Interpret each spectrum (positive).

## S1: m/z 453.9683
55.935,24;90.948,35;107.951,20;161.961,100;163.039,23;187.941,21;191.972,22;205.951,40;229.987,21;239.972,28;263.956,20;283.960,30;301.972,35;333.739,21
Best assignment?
Likely inorganic or metal-containing ion. Retention time: 2.1 min.

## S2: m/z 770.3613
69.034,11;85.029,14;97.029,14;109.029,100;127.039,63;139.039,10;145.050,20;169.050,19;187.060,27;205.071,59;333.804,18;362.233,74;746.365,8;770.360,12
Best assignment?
Low-mass fragments fit 139.039 C7H7O3+, 127.039 C6H7O3+, 109.029 C6H5O2+, 97.029 C5H5O2+, 85.029 C4H5O2+, 69.034 C4H5O+. Formula: undetermined. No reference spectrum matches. Retention time: 4.8 min.

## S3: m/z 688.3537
85.029,14 <C4H5O2+>;127.039,6 <C6H7O3+>;145.050,8 <C6H9O4+>;268.206,4 <C19H26N+>;286.217,9 <C19H28NO+>;346.238,14 <C21H32NO3+>;364.248,100 <C21H34NO4+>;526.302,5 <C27H44NO9+ (C6H10O5 lost)>;688.353,10 <precursor>
Best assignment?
Likely formula C33H53NO14 ([M+H]+, ion C33H54NO14+). Retention time: 4.3 min.

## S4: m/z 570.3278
85.029,7 <C4H5O2+>;312.233,12 <C21H30NO+>;330.242,10 <C21H32NO2+>;390.264,8 <C23H36NO4+ (C6H12O6 lost)>;408.275,100 <C23H38NO5+ (C6H10O5 lost)>;570.328,31 <precursor>
Which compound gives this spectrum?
Likely formula C29H47NO10 ([M+H]+, ion C29H48NO10+). Retention time: 4.3 min.

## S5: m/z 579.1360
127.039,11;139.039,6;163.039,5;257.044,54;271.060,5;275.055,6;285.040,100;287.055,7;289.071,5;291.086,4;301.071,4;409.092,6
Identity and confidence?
Tentative formulas, best first: C26H27O15+ (94% of fragment height). If right, neutral C26H26O15, [M+H]+. Under C26H27O15+: assigned ions: 409.092 C22H17O8+, 301.071 C16H13O6+, 291.086 C15H15O6+, 289.071 C15H13O6+, 287.055 C15H11O6+, 285.040 C15H9O6+, 275.055 C14H11O6+, 271.060 C15H11O5+, 257.044 C14H9O5+, 163.039 C9H7O3+, 139.039 C7H7O3+, 127.039 C6H7O3+. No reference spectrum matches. Retention time: 3.4 min.

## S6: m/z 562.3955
57.034,5 <C3H5O+>;117.055,100 <C5H9O3+>;159.066,6 <C7H11O4+>;273.257,6 <C20H33+>;291.269,34 <C20H35O+>;365.306,9 <C23H41O3+ (C6H15NO6 lost)>;407.316,63;467.339,4 <C27H47O6+ (C2H9NO3 lost)>
Identity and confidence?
Tentatively CCCCCCCCCCCCCC(CCCC(CC(=O)OC(CO)COC(C)=O)OC(C)=O)OC(C)=O or a related isomer (C29H52O9, [M+NH4]+). Likely class: Carboxylic acids and derivatives. Retention time: 7.4 min.
Candidates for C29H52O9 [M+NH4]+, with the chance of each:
- CCCCCCCCCCCCCCC(CCC(CC(=O)OC(CO)COC(C)=O)OC(C)=O)OC(C)=O, p=0.08
- CCCCCCCCCCCCCC(CCCC(CC(=O)OC(CO)COC(C)=O)OC(C)=O)OC(C)=O, p=0.07
- CCCCCCCCCCCC(CCCCCC(CC(=O)OC(CO)COC(C)=O)OC(C)=O)OC(C)=O, p=0.05
- CCCCCCCCCCCCC(CCCCC(CC(=O)OC(CO)COC(C)=O)OC(C)=O)OC(C)=O, p=0.04
- other, p=0.76

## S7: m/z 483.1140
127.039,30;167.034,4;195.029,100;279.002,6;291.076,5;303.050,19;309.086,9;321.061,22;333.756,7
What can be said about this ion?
Precursor loses C6H10O5 to 321.061, C6H12O6 to 303.050. Low-mass fragments fit 127.039 C6H7O3+. Formula: undetermined. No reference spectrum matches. Retention time: 2.3 min.

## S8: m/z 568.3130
85.029,6 <C4H5O2+>;97.029,12 <C5H5O2+>;127.039,7 <C6H7O3+>;145.050,13 <C6H9O4+>;268.206,8 <C19H26N+>;286.217,14 <C19H28NO+>;346.238,24 <C21H32NO3+>;364.248,100 <C21H34NO4+>;568.312,25 <precursor>
Which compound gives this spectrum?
Best ion formula, uncertain: C29H46NO10+. Retention time: 4.8 min.

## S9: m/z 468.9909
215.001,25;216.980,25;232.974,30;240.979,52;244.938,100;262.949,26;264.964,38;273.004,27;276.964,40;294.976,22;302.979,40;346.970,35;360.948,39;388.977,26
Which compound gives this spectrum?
Likely inorganic or metal-containing ion. Retention time: 2.3 min.

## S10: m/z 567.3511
117.055,9 <C5H9O3+>;121.101,1 <C9H13+>;183.027,2 <C6H8NaO5+>;349.272,2 <C20H38NaO3+>;365.304,3;391.283,5;447.309,5;451.304,28;507.330,24 <C27H48NaO7+ (C2H4O2 lost)>;567.351,100 <precursor>
Best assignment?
Tentatively CCCCCCCCCCCC(CCCCCC(CC(=O)OC(CO)COC(C)=O)OC(C)=O)OC(C)=O or a related isomer (C29H52O9, [M+Na]+). Likely class: Carboxylic acids and derivatives. Retention time: 8.2 min.
Candidates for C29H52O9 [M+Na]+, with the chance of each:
- CCCCCCCCCCCCC(CCCCC(CC(=O)OC(CO)COC(C)=O)OC(C)=O)OC(C)=O, p=0.17
- CCCCCCCCCCCCCCC(CCC(CC(=O)OC(CO)COC(C)=O)OC(C)=O)OC(C)=O, p=0.15
- CCCCCCCCCCCC(CCCCCC(CC(=O)OC(CO)COC(C)=O)OC(C)=O)OC(C)=O, p=0.12
- CCCCCCCCCCCCCC(CCCC(CC(=O)OC(CO)COC(C)=O)OC(C)=O)OC(C)=O, p=0.12
- CCCCCCCCCCCCCCC(CCC(CC(=O)OCC(O)COC(C)=O)OC(C)=O)OC(C)=O, p=0.03
- other, p=0.41

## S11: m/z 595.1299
287.055,35 <C15H11O6+>;329.030,5 <C16H9O8+>;343.045,100 <C17H11O8+>;379.044,6;427.067,5 <C21H15O10+ (C5H12O6 lost)>;463.087,91 <C21H19O12+ (C5H8O4 lost)>
Identity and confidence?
Best ion formula, uncertain: C26H27O16+. Retention time: 4.2 min.

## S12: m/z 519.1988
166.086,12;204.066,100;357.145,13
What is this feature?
Precursor loses C6H10O5 to 357.145. Tentative formulas, best first: C25H31N2O10+ (88% of fragment height). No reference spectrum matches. Retention time: 5.5 min.

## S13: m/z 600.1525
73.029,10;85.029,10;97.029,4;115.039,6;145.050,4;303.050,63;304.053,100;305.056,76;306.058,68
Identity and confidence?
Low-mass fragments fit 115.039 C5H7O3+, 85.029 C4H5O2+, 73.029 C3H5O2+. Tentative formulas, best first: C29H30NO11S+ (87% of fragment height). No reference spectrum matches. Retention time: 4.2 min.

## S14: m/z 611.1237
303.050,18 <C15H11O7+>;345.024,5 <C16H9O9+>;359.040,100 <C17H11O9+>;395.041,12;479.082,40 <C21H19O13+ (C5H8O4 lost)>
Annotation?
Likely formula C26H26O17 ([M+H]+, ion C26H27O17+). Retention time: 3.9 min.

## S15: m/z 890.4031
85.029,9 <C4H5O2+>;109.029,27 <C6H5O2+>;127.039,20 <C6H7O3+>;205.071,20 <C8H13O6+>;206.836,7;333.765,20;333.806,10;333.821,8;341.114,9;346.424,7;362.233,100 <C21H32NO4+>;425.701,10;538.555,8;861.547,7
Identity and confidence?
Best ion formula, uncertain: C41H64NO20+. Retention time: 4.3 min.

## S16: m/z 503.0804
57.073,2;79.113,2;144.904,2;163.039,8 <C9H7O3+>;177.054,5 <C10H9O3+>;185.043,14 <C6H10NaO5+>;299.063,4 <C9H15O11+>;340.019,5 <C15H9NaO8+•>;341.027,29 <C15H10NaO8+ (C6H10O5 lost)>;377.018,6;444.696,3;448.181,3;503.080,100 <precursor>
Identity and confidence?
Tentatively Myricetin-3-O-galactoside, O=c1c(OC2OC(CO)C(O)C(O)C2O)c(-c2cc(O)c(O)c(O)c2)oc2cc(O)cc(O)c12 or a related isomer (C21H20O13, [M+Na]+). Likely class: Flavonoids. Retention time: 4.3 min.
Candidates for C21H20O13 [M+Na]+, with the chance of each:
- Myricetin-3-O-galactoside, O=c1c(OC2OC(CO)C(O)C(O)C2O)c(-c2cc(O)c(O)c(O)c2)oc2cc(O)cc(O)c12, p=0.61
- other, p=0.39

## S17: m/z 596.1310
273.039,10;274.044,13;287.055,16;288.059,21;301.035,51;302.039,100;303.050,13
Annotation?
Best ion formula, uncertain: C26H27O16+. What was isolated is the M+1 isotope of that ion. Retention time: 2.0 min.

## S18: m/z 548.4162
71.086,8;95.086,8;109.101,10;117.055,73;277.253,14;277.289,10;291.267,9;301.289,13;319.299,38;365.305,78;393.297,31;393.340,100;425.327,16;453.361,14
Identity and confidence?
Low-mass fragments fit 117.055 C5H9O3+, 109.101 C8H13+, 95.086 C7H11+, 71.086 C5H11+. Formula: undetermined. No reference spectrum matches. Retention time: 8.3 min.

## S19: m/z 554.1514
97.029,100 <C5H5O2+>;106.029,5 <C6H4NO+>;220.061,45 <C11H10NO4+>;238.071,7 <C11H12NO5+>;333.787,4;333.828,7;400.125,11 <C17H22NO10+ (C7H6O4 lost)>
Best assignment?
Likely formula C24H27NO14 ([M+H]+, ion C24H28NO14+). Likely class: Organooxygen compounds. Retention time: 3.7 min.
Candidates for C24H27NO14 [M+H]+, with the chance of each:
- O=C(OCC1(O)COC(OC2C(Oc3ccc(O)c(C(=O)O)c3)OC(CO)C(O)C2O)C1O)c1cccnc1 (in silico), p=0.17
- O=C(OCC1(O)COC(OC2C(Oc3ccc(C(=O)O)c(O)c3)OC(CO)C(O)C2O)C1O)c1cccnc1 (in silico), p=0.03
- other, p=0.80

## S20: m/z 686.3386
85.029,13 <C4H5O2+>;166.087,10 <C9H12NO2+>;239.938,5;284.202,9 <C19H26NO+>;302.213,6;356.128,6 <C23H18NO3+>;359.123,6;362.233,100 <C21H32NO4+>;362.274,9;411.367,6;492.174,10 <C20H30NO13+ (C13H22O lost)>;524.207,6;524.284,9 <C27H42NO9+ (C6H10O5 lost)>;686.339,12 <precursor>
Annotation?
Best ion formula, uncertain: C33H52NO14+. Retention time: 4.4 min.

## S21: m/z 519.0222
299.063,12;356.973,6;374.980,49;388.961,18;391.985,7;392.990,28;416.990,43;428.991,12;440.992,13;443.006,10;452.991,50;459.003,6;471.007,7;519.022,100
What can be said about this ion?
Precursor loses C2H4O2 to 459.003. Formula: undetermined. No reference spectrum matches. Retention time: 4.3 min.

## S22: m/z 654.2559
121.065,8 <C8H9O+>;137.060,100 <C8H9O2+>;164.070,4 <C9H10NO2+>;175.076,38 <C11H11O2+>;187.076,10 <C12H11O2+>;205.086,28 <C12H13O3+>;311.128,24 <C19H19O4+>;340.154,6 <C20H22NO4+>;492.134,5;492.201,37 <C28H30NO7+ (C6H10O5 lost)>
Identity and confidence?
Best ion formula, uncertain: C34H40NO12+. Retention time: 5.0 min.

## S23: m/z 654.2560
121.065,9 <C8H9O+>;137.060,100 <C8H9O2+>;164.071,6 <C9H10NO2+>;175.076,45 <C11H11O2+>;187.075,16 <C12H11O2+>;205.087,26 <C12H13O3+>;259.096,5 <C15H15O4+>;299.127,5 <C18H19O4+>;311.127,24 <C19H19O4+>;333.956,12;340.155,6 <C20H22NO4+>;368.149,5 <C21H22NO5+>;421.336,5;492.204,45 <C28H30NO7+ (C6H10O5 lost)>
Best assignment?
Best ion formula, uncertain: C34H40NO12+. Retention time: 6.1 min.

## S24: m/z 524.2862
284.201,11 <C19H26NO+>;302.212,9 <C19H28NO2+>;362.233,100 <C21H32NO4+ (C6H10O5 lost)>;524.286,24 <precursor>
Identity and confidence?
Likely formula C27H41NO9 ([M+H]+, ion C27H42NO9+). Retention time: 4.5 min.

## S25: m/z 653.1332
317.084,51 <C11H18NaO9+>;333.725,10;333.763,6;359.037,100 <C15H12NaO9+>;653.133,7 <precursor>
Best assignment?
Best ion formula, uncertain: C26H30NaO18+. Retention time: 2.1 min.

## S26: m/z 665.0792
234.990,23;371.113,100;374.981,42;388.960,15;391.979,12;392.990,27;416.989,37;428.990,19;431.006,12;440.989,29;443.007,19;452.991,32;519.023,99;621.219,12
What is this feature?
Precursor loses C6H10O4 to 519.023. Formula: undetermined. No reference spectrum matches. Retention time: 4.3 min.

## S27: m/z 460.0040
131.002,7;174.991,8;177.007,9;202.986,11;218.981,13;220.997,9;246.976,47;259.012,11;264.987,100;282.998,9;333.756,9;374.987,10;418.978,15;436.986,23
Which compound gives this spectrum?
Tentative formulas, best first: C12H16NO14P2+ (83% of fragment height). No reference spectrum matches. Retention time: 2.3 min.

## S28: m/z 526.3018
85.029,6 <C4H5O2+>;268.207,6 <C19H26N+>;286.216,13 <C19H28NO+>;346.238,20 <C21H32NO3+ (C6H12O6 lost)>;364.248,100 <C21H34NO4+ (C6H10O5 lost)>;526.302,25 <precursor>
Which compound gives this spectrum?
Likely formula C27H43NO9 ([M+H]+, ion C27H44NO9+). Retention time: 4.4 min.

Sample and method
Sample origin: Hibiscus sabdariffa
Instrument: Orbitrap Fusion
Study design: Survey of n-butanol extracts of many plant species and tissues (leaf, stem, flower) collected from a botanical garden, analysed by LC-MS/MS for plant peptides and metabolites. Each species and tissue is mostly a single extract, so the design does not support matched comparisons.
Setting: botanical garden, adult live plants
Material: stem
Data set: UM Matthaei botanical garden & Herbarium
Tags: Plant peptides
Repository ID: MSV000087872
